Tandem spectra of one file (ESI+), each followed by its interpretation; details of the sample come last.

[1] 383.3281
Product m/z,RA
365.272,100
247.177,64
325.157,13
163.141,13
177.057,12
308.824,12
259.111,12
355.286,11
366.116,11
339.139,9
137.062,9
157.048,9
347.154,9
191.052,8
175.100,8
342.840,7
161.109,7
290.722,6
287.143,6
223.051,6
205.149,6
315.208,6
Ion formula probably C27H43O+. This ion alone may not settle the call. Some main peaks are unassigned, so the spectrum may be mixed. Eluted at 0.3 min.

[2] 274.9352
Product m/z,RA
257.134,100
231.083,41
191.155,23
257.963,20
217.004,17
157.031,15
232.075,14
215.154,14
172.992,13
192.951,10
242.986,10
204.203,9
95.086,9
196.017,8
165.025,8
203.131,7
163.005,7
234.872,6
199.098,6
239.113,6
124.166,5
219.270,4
Likely inorganic or metal-containing ion. This scan alone may not settle the call. Eluted at 0.4 min.

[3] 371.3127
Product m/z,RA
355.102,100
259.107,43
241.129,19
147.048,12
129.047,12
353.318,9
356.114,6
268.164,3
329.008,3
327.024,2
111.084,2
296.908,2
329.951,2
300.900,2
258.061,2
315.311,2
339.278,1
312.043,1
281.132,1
The ion is C22H43O4+. This scan alone may not settle the call. Some main peaks are unassigned, so the spectrum may be mixed. Eluted at 1.1 min.

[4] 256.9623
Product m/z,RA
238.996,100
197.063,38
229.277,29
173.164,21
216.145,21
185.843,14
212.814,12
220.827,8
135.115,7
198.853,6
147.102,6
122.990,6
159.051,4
Likely inorganic or metal-containing ion. This scan alone may not settle the call. Eluted at 1.1 min.

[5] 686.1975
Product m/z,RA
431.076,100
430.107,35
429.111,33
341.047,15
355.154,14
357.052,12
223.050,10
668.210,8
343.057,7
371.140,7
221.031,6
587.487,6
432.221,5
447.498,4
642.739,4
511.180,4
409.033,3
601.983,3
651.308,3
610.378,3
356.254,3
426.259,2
Candidate ion formulas, none certain: C31H37NNaO15+ (75% of fragment height). Eluted at 1.8 min.

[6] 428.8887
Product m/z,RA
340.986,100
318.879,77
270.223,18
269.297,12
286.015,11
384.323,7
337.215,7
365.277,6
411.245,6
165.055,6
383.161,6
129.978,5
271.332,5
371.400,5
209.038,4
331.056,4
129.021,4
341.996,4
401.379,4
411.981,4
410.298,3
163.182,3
The ion is C9H16Cl6O4P+. This scan alone may not settle the call. Some main peaks are unassigned, so the spectrum may be mixed. Eluted at 2.5 min.

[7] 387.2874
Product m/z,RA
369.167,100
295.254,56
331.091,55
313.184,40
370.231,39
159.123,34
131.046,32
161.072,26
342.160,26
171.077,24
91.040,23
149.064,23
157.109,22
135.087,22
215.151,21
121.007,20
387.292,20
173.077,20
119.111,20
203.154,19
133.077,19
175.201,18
The ion is C25H39O3+. This scan alone may not settle the call. Some main peaks are unassigned, so the spectrum may be mixed. Eluted at 2.9 min.

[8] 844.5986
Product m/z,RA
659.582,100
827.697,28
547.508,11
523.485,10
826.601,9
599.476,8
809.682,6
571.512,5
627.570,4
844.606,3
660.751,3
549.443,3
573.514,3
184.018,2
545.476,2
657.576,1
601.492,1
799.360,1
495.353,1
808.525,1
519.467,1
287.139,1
Likely formula C46H86NO10P ([M+H]+, ion C46H87NO10P+). This scan alone may not settle the call. Eluted at 3.0 min.
Peaks: 523.485 C37H63O+; 599.476 C35H68O5P+; 844.606 C46H87NO10P+ precursor

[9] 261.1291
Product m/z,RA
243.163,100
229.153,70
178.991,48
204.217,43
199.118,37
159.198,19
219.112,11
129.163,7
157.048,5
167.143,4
Ion formula probably C10H22NaO6+. This ion alone may not settle the call. Some main peaks are unassigned, so the spectrum may be mixed. Eluted at 3.1 min.

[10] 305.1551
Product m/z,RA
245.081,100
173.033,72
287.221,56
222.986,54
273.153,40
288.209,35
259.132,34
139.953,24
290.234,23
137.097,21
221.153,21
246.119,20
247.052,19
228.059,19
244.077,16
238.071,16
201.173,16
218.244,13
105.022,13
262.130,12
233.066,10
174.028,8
Ion formula probably C12H26NaO7+. This ion alone may not settle the call. Some main peaks are unassigned, so the spectrum may be mixed. Eluted at 3.2 min.

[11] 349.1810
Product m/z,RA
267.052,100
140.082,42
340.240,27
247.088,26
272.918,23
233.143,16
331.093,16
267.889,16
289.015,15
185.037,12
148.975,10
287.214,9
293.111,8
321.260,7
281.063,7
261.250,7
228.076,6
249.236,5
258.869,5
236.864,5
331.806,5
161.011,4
Ion formula probably C14H30NaO8+. This ion alone may not settle the call. Some main peaks are unassigned, so the spectrum may be mixed. Eluted at 3.2 min.

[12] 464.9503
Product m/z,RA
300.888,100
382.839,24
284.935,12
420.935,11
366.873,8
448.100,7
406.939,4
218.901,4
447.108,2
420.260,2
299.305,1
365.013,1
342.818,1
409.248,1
Likely inorganic or metal-containing ion. Eluted at 3.3 min.

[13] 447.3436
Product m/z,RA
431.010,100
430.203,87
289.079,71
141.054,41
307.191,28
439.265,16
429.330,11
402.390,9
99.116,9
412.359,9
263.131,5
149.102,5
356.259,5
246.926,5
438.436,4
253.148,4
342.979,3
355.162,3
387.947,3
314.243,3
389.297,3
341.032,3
Ion formula probably C28H47O4+. Some main peaks are unassigned, so the spectrum may be mixed. Eluted at 3.6 min.

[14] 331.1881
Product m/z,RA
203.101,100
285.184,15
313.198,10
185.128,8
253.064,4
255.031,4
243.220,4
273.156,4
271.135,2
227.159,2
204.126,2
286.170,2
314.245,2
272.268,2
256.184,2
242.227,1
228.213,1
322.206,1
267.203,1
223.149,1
Ion formula probably C20H27O4+. Some main peaks are unassigned, so the spectrum may be mixed. Eluted at 3.8 min.

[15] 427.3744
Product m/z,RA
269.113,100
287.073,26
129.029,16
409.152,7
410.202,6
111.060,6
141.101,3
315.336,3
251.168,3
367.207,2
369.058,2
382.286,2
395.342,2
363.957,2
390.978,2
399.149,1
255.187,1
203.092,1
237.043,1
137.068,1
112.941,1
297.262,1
The ion is C26H51O4+. This scan alone may not settle the call. Some main peaks are unassigned, so the spectrum may be mixed. Eluted at 4.9 min.

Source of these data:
Organism or sample type: Mus musculus
Preparation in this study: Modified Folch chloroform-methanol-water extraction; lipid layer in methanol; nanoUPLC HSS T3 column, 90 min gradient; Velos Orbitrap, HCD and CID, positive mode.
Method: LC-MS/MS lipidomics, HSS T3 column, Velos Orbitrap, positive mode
Strain: C57BL/6J
Material: lung
Data set: Lipidomics reveals dramatic lipid compositional changes in the maturing postnatal lung
MassIVE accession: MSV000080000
